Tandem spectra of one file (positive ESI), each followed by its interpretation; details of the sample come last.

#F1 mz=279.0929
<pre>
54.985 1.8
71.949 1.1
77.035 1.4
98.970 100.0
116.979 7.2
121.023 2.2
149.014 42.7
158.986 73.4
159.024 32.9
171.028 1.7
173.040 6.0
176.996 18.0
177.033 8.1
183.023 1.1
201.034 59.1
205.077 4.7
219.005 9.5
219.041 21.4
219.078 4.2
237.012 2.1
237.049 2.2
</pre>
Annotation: Ion formula C18H16OP+; adduct and structure open. This scan alone may not settle the call. Retention time: 0.1 min.

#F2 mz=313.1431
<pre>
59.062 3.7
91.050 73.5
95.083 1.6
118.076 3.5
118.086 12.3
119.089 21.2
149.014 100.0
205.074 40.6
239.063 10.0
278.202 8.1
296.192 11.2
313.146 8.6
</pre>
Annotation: Best ion formula, uncertain: C19H21O4+. Some main peaks are unassigned, so the spectrum may be mixed. Retention time: 0.2 min.

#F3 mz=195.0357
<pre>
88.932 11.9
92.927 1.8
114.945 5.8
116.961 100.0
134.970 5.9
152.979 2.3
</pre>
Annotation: Reads as inorganic or metal-containing ion. Retention time: 0.2 min.

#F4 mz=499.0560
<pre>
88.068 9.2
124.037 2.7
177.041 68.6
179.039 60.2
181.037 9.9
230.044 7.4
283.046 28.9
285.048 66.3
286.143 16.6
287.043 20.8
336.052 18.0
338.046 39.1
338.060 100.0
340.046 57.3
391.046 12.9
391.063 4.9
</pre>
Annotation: Reads as inorganic or metal-containing ion. This scan alone may not settle the call. Retention time: 0.3 min.

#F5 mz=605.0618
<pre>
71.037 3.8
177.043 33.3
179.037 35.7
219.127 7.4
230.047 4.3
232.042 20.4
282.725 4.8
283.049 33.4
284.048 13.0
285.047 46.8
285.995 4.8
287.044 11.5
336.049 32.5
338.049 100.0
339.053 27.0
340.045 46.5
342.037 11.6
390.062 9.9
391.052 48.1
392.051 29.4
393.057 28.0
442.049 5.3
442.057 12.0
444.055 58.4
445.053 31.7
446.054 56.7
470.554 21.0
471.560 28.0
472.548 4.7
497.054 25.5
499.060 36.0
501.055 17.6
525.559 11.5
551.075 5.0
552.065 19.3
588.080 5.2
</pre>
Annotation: Reads as inorganic or metal-containing ion. This scan alone may not settle the call. Retention time: 0.4 min.

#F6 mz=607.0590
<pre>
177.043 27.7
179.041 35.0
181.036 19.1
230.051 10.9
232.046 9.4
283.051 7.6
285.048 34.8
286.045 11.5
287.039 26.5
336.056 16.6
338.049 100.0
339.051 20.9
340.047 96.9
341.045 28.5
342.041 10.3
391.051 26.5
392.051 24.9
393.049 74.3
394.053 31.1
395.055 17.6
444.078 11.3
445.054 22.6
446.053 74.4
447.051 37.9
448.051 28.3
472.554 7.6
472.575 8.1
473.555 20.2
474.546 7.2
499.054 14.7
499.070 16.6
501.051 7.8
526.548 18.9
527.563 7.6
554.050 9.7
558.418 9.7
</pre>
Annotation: Reads as inorganic or metal-containing ion. This scan alone may not settle the call. Retention time: 0.4 min.

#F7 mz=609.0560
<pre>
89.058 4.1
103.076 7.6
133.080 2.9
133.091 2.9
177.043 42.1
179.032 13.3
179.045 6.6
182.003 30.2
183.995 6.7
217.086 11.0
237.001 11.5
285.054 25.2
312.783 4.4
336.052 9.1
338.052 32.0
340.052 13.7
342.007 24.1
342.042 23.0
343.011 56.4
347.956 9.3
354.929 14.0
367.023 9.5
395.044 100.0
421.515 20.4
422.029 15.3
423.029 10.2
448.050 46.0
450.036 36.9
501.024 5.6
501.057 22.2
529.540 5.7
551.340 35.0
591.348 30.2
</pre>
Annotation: Reads as inorganic or metal-containing ion. This scan alone may not settle the call. Retention time: 0.4 min.

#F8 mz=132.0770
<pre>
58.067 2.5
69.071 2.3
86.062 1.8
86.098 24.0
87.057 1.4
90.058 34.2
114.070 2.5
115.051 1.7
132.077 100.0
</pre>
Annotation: Best ion formula, uncertain: C4H10N3O2+. This scan alone may not settle the call. Retention time: 0.4 min.

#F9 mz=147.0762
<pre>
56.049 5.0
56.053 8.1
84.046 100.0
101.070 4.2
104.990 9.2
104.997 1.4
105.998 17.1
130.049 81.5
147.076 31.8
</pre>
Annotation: Likely Glutamine, NC(=O)CCC(N)C(=O)O (C5H10N2O3, [M+H]+). Class: Carboxylic acids and derivatives. Retention time: 0.4 min.
Peak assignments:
147.076 = C5H11N2O3+ precursor
130.049 = C5H8NO3+ (NH3 lost)
101.070 = C4H9N2O+ (CH2O2 lost)
84.046 = C4H6NO+ (CH5NO2 lost)
56.049 = C3H6N+ (C2H5NO3 lost)
Ranked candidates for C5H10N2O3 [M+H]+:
Glutamine, NC(=O)CCC(N)C(=O)O (89%)
other (11%)

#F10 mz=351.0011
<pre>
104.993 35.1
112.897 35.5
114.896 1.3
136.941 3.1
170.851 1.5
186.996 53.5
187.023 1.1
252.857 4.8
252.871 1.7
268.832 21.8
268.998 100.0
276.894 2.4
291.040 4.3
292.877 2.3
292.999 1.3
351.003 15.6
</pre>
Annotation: Reads as salt cluster ion (C8H12O8Na5+). Retention time: 0.4 min.

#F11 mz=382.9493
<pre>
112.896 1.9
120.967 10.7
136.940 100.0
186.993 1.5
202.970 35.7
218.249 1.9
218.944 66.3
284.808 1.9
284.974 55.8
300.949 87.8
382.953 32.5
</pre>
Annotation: Reads as inorganic or metal-containing ion. Retention time: 0.4 min.

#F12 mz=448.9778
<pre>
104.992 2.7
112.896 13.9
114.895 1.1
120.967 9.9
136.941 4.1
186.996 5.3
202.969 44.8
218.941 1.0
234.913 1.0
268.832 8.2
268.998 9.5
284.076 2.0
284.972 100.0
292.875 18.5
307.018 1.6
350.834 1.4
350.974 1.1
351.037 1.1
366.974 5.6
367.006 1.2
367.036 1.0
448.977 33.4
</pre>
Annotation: Reads as inorganic or metal-containing ion. Retention time: 0.4 min.

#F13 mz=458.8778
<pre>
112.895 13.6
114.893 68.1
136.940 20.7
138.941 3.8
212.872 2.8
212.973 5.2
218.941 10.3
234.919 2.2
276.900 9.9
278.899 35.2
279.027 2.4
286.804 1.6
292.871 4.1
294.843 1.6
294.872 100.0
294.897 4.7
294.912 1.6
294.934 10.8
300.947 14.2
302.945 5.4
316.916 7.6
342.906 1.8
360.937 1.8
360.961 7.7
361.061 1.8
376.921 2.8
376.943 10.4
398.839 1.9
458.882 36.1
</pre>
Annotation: Reads as inorganic or metal-containing ion. Retention time: 0.4 min.

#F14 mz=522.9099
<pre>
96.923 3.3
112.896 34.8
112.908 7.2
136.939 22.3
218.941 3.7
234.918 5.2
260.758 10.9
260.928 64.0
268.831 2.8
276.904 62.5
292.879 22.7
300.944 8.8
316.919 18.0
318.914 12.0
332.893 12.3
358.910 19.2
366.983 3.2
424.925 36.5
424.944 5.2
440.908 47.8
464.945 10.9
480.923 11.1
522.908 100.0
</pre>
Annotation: Reads as inorganic or metal-containing ion. Retention time: 0.4 min.

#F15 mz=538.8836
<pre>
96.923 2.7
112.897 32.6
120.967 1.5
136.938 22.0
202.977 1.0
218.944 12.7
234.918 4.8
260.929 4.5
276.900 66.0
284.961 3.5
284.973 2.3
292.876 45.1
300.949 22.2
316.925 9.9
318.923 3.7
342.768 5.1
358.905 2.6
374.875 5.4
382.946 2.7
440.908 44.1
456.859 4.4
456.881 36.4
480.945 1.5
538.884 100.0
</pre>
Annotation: Reads as inorganic or metal-containing ion. Retention time: 0.4 min.

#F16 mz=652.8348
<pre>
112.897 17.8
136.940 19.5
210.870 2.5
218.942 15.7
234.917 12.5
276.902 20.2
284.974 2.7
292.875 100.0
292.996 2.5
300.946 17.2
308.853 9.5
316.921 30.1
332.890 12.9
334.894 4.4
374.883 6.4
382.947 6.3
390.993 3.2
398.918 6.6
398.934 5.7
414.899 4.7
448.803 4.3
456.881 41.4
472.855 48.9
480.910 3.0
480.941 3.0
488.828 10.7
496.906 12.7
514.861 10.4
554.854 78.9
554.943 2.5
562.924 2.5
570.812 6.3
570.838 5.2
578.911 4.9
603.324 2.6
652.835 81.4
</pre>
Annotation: Reads as inorganic or metal-containing ion. Retention time: 0.4 min.

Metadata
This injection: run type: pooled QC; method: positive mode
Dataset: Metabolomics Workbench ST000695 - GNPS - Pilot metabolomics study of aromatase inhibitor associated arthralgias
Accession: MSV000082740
